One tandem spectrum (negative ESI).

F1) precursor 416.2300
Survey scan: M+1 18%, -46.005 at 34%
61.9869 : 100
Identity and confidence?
Tentative formulas, best first: C20H34NO8- (score 0.23, explains 77%). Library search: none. Retention time: 691 s. CE 30.

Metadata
Sample origin: Mus musculus
Instrument: Thermo Q Exactive Orbitrap
Treatment: unilateral ischemia-reperfusion (UIR)
Method: negative mode
Strain: C57BL/6
Material: kidney
Time: day 21 after surgery
Sample: chromatography: Reversed phase; ACQUITY UPLC® HSS T3 column
Project: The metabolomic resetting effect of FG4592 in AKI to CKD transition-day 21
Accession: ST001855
